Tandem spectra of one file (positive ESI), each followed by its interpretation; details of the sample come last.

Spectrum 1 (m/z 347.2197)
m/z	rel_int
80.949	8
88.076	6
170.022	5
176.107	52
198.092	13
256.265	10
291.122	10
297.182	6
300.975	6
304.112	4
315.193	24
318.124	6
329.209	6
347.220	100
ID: Best ion formula, uncertain: C19H32NaO4+. This ion alone may not settle the call. The spectrum may be mixed. RT = 6.9 min Energy setting: 40.

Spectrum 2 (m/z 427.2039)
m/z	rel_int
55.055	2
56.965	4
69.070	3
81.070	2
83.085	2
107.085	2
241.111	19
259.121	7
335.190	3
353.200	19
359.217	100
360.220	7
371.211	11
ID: Not annotated. The spectrum may be mixed. RT = 6.9 min Energy setting: 40.

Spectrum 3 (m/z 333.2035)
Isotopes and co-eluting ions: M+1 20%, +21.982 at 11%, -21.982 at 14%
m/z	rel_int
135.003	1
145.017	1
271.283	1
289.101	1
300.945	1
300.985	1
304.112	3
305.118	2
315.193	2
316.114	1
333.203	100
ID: Neutral losses: H2O to 315.193. Best ion formula, uncertain: C18H30NaO4+. This scan alone may not settle the call. RT = 6.9 min Energy setting: 40.

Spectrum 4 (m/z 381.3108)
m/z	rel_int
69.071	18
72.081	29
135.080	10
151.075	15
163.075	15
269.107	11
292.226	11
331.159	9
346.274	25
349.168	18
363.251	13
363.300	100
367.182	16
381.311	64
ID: Neutral losses: H2O to 363.300. Peaks explained: 363.300 C22H39N2O2+, 72.081 C4H10N+. Best ion formula, uncertain: C22H41N2O3+. The spectrum may be mixed. RT = 6.9 min Energy setting: 40.

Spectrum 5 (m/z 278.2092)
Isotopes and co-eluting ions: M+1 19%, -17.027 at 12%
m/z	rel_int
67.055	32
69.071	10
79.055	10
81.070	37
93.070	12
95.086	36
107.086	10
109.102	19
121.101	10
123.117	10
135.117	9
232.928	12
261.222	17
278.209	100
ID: Small ions: 109.102 C8H13+, 95.086 C7H11+, 81.070 C6H9+, 69.071 C5H9+, 67.055 C5H7+. RT = 6.9 min Energy setting: 40.

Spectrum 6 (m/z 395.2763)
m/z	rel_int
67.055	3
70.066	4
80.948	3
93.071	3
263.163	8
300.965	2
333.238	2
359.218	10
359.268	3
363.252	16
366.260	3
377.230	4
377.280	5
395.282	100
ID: Neutral losses: CH4O to 363.252. Small ions: 93.071 C7H9+, 70.066 C4H8N+, 67.055 C5H7+. The spectrum may be mixed. RT = 7.0 min Energy setting: 40.

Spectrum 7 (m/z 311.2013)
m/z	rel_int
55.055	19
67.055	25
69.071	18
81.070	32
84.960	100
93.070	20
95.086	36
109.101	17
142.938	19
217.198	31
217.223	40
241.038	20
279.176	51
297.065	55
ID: Neutral losses: CH4O to 279.176. Best ion formula, uncertain: C21H27O2+. This spectrum alone may not be enough to confirm it. The spectrum may be mixed. RT = 7.0 min Energy setting: 40.

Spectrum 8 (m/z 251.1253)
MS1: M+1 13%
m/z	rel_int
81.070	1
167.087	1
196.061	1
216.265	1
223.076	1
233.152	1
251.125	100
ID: Ion formula C12H20NaO4+; adduct and structure open. This scan alone may not settle the call. RT = 7.0 min Energy setting: 40.

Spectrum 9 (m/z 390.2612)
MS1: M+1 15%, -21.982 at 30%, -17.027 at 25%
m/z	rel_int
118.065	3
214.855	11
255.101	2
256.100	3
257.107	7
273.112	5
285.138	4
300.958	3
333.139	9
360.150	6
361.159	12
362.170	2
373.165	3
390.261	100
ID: Best ion formula, uncertain: C21H37NNaO4+. This ion alone may not settle the call. RT = 7.0 min Energy setting: 40.

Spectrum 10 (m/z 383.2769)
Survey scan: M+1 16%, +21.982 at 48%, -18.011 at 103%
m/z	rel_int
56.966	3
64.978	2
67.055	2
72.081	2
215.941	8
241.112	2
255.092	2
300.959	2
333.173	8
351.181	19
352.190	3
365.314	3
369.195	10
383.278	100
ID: Small ions: 72.081 C4H10N+, 67.055 C5H7+. RT = 7.0 min Energy setting: 40.

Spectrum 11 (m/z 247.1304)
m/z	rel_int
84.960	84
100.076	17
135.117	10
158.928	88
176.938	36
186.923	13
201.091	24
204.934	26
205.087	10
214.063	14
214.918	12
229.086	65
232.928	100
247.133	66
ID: Best ion formula, uncertain: C13H20NaO3+. This scan alone may not settle the call. Some main peaks are unassigned, so the spectrum may be mixed. The spectrum may be mixed. RT = 7.0 min Energy setting: 40.

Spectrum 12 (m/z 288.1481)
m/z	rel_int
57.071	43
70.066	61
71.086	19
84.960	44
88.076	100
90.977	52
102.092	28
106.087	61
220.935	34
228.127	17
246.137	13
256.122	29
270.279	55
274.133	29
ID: Small ions: 106.087 C4H12NO2+, 102.092 C5H12NO+, 88.076 C4H10NO+, 70.066 C4H8N+, 57.071 C4H9+. The spectrum may be mixed. RT = 7.0 min Energy setting: 40.

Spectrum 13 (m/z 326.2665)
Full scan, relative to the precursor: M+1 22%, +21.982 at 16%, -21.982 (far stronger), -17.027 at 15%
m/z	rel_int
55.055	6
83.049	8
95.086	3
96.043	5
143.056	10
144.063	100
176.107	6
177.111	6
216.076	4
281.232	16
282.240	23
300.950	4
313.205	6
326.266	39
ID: Tentatively N,N-bis(2-hydroxyethyl)tridecan-1-amine oxide, CCCCCCCCCCCCC[N+]([O-])(CCO)CCO or a related isomer (C17H37NO3, [M+Na]+). Likely class: Organonitrogen compounds. This ion alone may not settle the call. RT = 7.0 min Energy setting: 40.

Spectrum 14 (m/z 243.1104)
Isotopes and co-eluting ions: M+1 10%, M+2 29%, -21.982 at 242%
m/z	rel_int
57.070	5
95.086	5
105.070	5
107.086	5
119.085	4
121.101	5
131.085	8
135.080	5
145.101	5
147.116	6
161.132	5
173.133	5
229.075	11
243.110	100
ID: Small ions: 145.101 C11H13+, 131.085 C10H11+, 107.086 C8H11+, 105.070 C8H9+, 95.086 C7H11+. RT = 7.0 min Energy setting: 40.

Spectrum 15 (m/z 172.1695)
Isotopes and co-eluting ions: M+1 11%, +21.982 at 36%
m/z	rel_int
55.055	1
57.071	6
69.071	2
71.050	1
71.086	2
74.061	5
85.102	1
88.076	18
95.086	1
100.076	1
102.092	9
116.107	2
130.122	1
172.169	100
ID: Neutral losses: C4H8 to 116.107. Fragments: 102.092 C5H12NO+, 88.076 C4H10NO+, 57.071 C4H9+. Likely Decanamide, CCCCCCCCCC(N)=O (C10H21NO, [M+H]+). Likely class: Fatty Acyls. RT = 7.0 min Energy setting: 40.
Candidates for C10H21NO [M+H]+, with the chance of each: Decanamide, CCCCCCCCCC(N)=O 0.74; other 0.26

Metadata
Sample origin: Triticum aestivum
Acquired on: Thermo Q Exactive HF-X Orbitrap
Method: positive polarity, C18
Material: grain
Extract: 80% methanol
Strain: Zhoumai 22
This injection: chromatography: Reversed phase; Thermo Hypersil GOLD C18 (100 x 2.1mm, 1.9um); sample source: wheat grains
Title: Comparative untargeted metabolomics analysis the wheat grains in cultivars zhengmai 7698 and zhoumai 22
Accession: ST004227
